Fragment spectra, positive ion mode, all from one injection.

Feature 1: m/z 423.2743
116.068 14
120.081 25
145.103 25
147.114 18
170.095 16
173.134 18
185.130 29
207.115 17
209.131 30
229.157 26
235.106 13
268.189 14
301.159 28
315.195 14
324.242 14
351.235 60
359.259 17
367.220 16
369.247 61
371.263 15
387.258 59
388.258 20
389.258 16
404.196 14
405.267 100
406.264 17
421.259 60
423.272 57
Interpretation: Losses from the precursor: CH2O2 + H2O to 359.259. Small ions: 120.081 C8H10N+. Retention 4.0 min.

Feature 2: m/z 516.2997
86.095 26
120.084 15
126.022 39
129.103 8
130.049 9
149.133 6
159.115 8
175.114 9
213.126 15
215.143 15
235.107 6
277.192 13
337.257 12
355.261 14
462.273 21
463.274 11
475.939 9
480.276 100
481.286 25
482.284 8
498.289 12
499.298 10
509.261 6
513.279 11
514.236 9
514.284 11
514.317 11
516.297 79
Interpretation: Tentatively Taurocholic acid, CC(CCC(=O)NCCS(=O)(=O)O)C1CCC2C3C(O)CC4CC(O)CCC4(C)C3CC(O)C12C or a related isomer (C26H45NO7S, [M+H]+). (p = 0.51). Retention 4.0 min.
Possible structures for C26H45NO7S [M+H]+ (probability): 0.23 CC(CCC(=O)O)C1CCC2C3C(O)CC4CC(NCCS(=O)(=O)O)CCC4(C)C3CC(O)C12C | 0.16 taurohyocholic acid, CC(CCC(=O)NCCS(=O)(=O)O)C1CCC2C3C(O)C(O)C4CC(O)CCC4(C)C3CCC12C | 0.11 CC(CCC(=O)NCCS(=O)(=O)O)C1CCC2C3(O)CCC4CC(O)CCC4(C)C3CC(O)C12C | 0.04 Taurocholic acid, CC(CCC(=O)NCCS(=O)(=O)O)C1CCC2C3C(O)CC4CC(O)CCC4(C)C3CC(O)C12C | 0.46 not listed
Peaks: m/z 516.297 C26H46NO7S+ (precursor) | m/z 498.289 C26H44NO6S+ (loss of H2O) | m/z 480.276 C26H42NO5S+ (loss of 2 H2O) | m/z 355.261 C24H35O2+ | m/z 215.143 C15H19O+ | m/z 213.126 C15H17O+ | m/z 175.114 C9H19OS+ | m/z 159.115 C12H15+ | m/z 149.133 C11H17+ | m/z 130.049 C5H8NO3+ | m/z 126.022 C2H8NO3S+ | m/z 120.084 C5H14NS+

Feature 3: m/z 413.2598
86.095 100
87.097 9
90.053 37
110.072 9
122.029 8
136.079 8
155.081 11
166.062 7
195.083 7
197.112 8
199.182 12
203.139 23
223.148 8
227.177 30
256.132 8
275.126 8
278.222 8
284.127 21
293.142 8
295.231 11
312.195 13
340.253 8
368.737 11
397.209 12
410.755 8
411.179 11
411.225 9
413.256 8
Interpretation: Small ions: 86.095 C5H12N+. Retention 3.9 min.

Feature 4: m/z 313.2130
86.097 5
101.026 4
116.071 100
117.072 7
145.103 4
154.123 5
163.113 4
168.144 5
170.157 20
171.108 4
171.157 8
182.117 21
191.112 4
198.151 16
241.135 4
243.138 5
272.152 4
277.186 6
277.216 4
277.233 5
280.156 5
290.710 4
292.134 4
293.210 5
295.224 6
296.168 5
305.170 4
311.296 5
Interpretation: Likely formula C16H28N2O4 ([M+H]+, ion C16H29N2O4+). (p = 0.80). Retention 4.2 min.
Possible structures for C16H28N2O4 [M+H]+ (probability): 0.06 CCC(C)C(=O)NC(C(=O)N1CCCC1C(=O)O)C(C)CC (in silico) | 0.03 CCCCC(=O)NC(C(=O)N1CCCC1C(=O)O)C(C)CC (in silico) | 0.03 CCC(C)C(=O)NC(CC(C)C)C(=O)N1CCCC1C(=O)O (in silico) | 0.88 not listed
Peaks: m/z 182.117 C10H16NO2+ | m/z 154.123 C9H16NO+ | m/z 116.071 C5H10NO2+ | m/z 86.097 C5H12N+

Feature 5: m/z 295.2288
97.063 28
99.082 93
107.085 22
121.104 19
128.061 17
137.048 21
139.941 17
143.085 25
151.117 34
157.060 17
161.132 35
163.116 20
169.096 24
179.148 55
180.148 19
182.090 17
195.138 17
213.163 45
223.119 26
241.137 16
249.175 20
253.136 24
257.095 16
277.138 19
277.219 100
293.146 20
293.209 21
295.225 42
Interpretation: Ion formula probably C18H31O3+. Much of the strong signal is not assigned to this ion. Retention 4.1 min.

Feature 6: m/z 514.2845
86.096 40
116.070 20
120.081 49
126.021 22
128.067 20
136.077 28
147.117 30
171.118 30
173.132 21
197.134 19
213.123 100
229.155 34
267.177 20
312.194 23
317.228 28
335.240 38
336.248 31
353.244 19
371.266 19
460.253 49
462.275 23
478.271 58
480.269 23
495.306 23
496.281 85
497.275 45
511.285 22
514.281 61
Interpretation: Ion formula probably C26H44NO7S+. Retention 4.1 min.

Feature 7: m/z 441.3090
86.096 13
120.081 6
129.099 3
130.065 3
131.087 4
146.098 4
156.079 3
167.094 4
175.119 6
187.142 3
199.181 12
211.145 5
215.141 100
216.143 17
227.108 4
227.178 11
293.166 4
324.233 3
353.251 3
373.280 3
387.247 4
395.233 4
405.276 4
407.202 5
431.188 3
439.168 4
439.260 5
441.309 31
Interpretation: Likely formula C22H40N4O5 ([M+H]+, ion C22H41N4O5+). A better scan would help confirm this. (p = 0.86). Retention 4.0 min.
Possible structures for C22H40N4O5 [M+H]+ (probability): 0.04 CCC(C)C(NC(=O)C(N)CC(C)C)C(=O)N1CCCC1C(=O)NC(C(=O)O)C(C)C (in silico) | 0.04 CC(C)CC(N)C(=O)NC(CC(C)C)C(=O)N1CCCC1C(=O)NC(C(=O)O)C(C)C (in silico) | 0.03 CCC(C)C(N)C(=O)NC(C(=O)N1CCCC1C(=O)NC(C(=O)O)C(C)C)C(C)CC (in silico) | 0.89 not listed
Peaks: m/z 441.309 C22H41N4O5+ (precursor) | m/z 227.178 C17H23+ | m/z 211.145 C11H19N2O2+ | m/z 199.181 C11H23N2O+ | m/z 175.119 C6H15N4O2+ | m/z 120.081 C8H10N+ | m/z 86.096 C5H12N+

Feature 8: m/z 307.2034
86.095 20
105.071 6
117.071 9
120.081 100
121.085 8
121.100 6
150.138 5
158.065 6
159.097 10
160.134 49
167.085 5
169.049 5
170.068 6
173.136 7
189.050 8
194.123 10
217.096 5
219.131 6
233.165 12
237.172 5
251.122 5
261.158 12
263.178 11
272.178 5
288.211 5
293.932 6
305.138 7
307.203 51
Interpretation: Ion formula probably C17H27N2O3+. A better scan would help confirm this. (p = 0.73). Retention 3.9 min.
Peaks: m/z 307.203 C17H27N2O3+ (precursor) | m/z 263.178 C15H23N2O2+ (loss of C2H4O) | m/z 261.158 C15H21N2O2+ (loss of C2H6O) | m/z 233.165 C14H21N2O+ (loss of C3H6O2) | m/z 167.085 C13H11+ | m/z 160.134 C8H18NO2+ | m/z 121.100 C9H13+ | m/z 120.081 C8H10N+ | m/z 117.071 C9H9+ | m/z 105.071 C8H9+ | m/z 86.095 C5H12N+

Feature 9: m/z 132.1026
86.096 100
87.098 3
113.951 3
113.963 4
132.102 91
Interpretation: Tentatively Leucine, CC(C)CC(N)C(=O)O or a related isomer (C6H13NO2, [M+H]+). Class: Carboxylic acids and derivatives. (p = 0.61). Retention 4.1 min.
Possible structures for C6H13NO2 [M+H]+ (probability): 0.61 Leucine, CC(C)CC(N)C(=O)O | 0.07 Isoleucine, CCC(C)C(N)C(=O)O | 0.32 not listed
Peaks: m/z 132.102 C6H14NO2+ (precursor) | m/z 86.096 C5H12N+ (loss of CH2O2)

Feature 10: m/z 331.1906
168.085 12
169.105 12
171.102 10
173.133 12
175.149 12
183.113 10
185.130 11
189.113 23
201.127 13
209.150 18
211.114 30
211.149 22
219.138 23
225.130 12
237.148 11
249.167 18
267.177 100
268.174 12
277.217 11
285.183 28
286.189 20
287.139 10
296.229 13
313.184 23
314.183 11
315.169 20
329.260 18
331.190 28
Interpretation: Likely formula C20H26O4 ([M+H]+, ion C20H27O4+). Much of the strong signal is not assigned to this ion. Retention 4.0 min.

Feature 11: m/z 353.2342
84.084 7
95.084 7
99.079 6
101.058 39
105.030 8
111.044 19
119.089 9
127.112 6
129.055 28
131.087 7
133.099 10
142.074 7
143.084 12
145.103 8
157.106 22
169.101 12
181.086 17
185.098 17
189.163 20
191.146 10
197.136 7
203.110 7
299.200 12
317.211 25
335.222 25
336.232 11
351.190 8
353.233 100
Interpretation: Likely formula C20H32O5 ([M+H]+, ion C20H33O5+). (p = 0.71). Retention 4.2 min.
Possible structures (probability): 0.17 PGI2, CCCCCC(O)C=CC1C(O)CC2OC(=CCCCC(=O)O)CC21 as [M+H]+ | 0.10 6-keto-PGF1a, CCCCCC(O)C=CC1C(O)CC(O)C1CC(=O)CCCCC(=O)O as [M+H-H2O]+ | 0.73 not listed
Peaks: m/z 353.233 C20H33O5+ (precursor) | m/z 335.222 C20H31O4+ (loss of H2O) | m/z 317.211 C20H29O3+ (loss of 2 H2O) | m/z 299.200 C20H27O2+ (loss of 3 H2O) | m/z 189.163 C14H21+ | m/z 185.098 C13H13O+ | m/z 181.086 C10H13O3+ | m/z 169.101 C13H13+ | m/z 129.055 C6H9O3+ | m/z 127.112 C8H15O+ | m/z 111.044 C6H7O2+ | m/z 101.058 C5H9O2+ | m/z 95.084 C7H11+

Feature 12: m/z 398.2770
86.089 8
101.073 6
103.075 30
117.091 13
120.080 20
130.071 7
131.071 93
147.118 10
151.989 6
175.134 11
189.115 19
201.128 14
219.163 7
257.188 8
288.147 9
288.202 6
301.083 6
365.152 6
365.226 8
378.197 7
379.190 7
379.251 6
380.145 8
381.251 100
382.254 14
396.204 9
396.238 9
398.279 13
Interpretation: Losses from the precursor: NH3 to 381.251. Small ions: 147.118 C11H15+. Retention 4.2 min.

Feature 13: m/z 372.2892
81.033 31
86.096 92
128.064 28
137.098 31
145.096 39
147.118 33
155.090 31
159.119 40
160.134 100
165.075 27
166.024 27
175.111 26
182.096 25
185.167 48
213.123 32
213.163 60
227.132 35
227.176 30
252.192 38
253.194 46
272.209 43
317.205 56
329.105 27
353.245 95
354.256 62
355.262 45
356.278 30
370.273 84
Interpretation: Ranked ion formulas (unconfirmed): C24H38NO2+ (53% of fragment height). If right, neutral C24H37NO2, [M+H]+. If C24H38NO2+: peaks explained: 355.262 C24H35O2+, 253.194 C19H25+, 213.163 C16H21+, 182.096 C13H12N+, 175.111 C12H15O+, 160.134 C8H18NO2+, 147.118 C11H15+, 86.096 C5H12N+, 81.033 C5H5O+. Losses from the precursor: NH3 to 355.262. Retention 4.2 min.

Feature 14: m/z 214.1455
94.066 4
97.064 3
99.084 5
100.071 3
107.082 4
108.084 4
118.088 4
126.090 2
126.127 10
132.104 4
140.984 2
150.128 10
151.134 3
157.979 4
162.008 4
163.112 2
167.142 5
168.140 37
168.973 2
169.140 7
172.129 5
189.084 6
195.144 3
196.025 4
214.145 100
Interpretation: Ion formula probably C11H20NO3+. Retention 4.1 min.

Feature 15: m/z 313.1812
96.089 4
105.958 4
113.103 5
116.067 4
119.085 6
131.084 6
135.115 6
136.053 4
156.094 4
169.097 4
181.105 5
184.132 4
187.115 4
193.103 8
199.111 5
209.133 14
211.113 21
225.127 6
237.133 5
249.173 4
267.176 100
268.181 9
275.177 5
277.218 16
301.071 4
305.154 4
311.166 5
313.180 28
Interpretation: Likely formula C20H24O3 ([M+H]+, ion C20H25O3+). (p = 0.77). Retention 4.1 min.
Peaks: m/z 313.180 C20H25O3+ (precursor) | m/z 267.176 C19H23O+ (loss of CH2O2) | m/z 225.127 C16H17O+ (loss of C4H8O2) | m/z 211.113 C15H15O+ | m/z 209.133 C16H17+ | m/z 199.111 C14H15O+ | m/z 193.103 C15H13+ | m/z 135.115 C10H15+ | m/z 119.085 C9H11+

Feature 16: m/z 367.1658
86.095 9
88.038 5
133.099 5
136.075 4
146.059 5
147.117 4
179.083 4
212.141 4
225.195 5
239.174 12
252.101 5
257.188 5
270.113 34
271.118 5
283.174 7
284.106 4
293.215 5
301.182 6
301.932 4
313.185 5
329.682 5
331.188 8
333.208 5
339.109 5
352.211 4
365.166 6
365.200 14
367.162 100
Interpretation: Ion formula probably C19H24N2NaO4+. A better scan would help confirm this. Retention 3.9 min.

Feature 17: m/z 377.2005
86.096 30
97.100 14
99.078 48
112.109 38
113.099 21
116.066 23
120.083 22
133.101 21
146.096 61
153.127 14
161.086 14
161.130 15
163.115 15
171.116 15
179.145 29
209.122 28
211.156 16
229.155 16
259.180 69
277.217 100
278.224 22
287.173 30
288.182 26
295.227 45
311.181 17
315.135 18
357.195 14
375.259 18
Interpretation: Losses from the precursor: HF to 357.195. Small ions: 97.100 C7H13+, 86.096 C5H12N+. Retention 4.0 min.

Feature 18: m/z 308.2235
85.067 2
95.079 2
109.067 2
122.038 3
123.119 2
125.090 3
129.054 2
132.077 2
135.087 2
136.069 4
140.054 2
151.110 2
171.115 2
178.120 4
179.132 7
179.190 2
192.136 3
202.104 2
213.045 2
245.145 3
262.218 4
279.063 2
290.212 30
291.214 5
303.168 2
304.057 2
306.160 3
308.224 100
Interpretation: Likely formula C18H29NO3 ([M+H]+, ion C18H30NO3+). (p = 0.78). Retention 4.2 min.
Possible structures for C18H29NO3 [M+H]+ (probability): 0.41 O=C(O)CC1(CN2CC3(CCCCC3)CC2=O)CCCCC1 | 0.59 not listed
Peaks: m/z 308.224 C18H30NO3+ (precursor) | m/z 290.212 C18H28NO2+ (loss of H2O) | m/z 262.218 C17H28NO+ (loss of CH2O2) | m/z 129.054 C6H9O3+

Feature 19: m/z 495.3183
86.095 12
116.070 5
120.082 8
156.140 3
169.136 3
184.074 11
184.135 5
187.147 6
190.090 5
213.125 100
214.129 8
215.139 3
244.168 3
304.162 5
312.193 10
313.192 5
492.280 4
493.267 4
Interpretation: Ion formula probably C25H43N4O6+. (p = 0.67). Retention 4.0 min.
Peaks: m/z 312.193 C15H26N3O4+ | m/z 213.125 C10H17N2O3+ | m/z 187.147 C14H19+ | m/z 120.082 C8H10N+ | m/z 116.070 C5H10NO2+ | m/z 86.095 C5H12N+

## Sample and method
Source: Mus musculus
Acquired on: maXis
Study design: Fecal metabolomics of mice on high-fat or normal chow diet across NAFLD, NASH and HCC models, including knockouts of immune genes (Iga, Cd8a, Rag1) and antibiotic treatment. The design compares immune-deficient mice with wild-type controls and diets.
Run details: method: reverse phase C18, ESI positive, maXis Impact HD; time: 11 months; antibiotics: none; treatment: high-fat diet; extract: ethanol-water (9:1); genotype: Iga knockout; material: feces; strain: C57Bl/6; health: obese no IgA
Dataset: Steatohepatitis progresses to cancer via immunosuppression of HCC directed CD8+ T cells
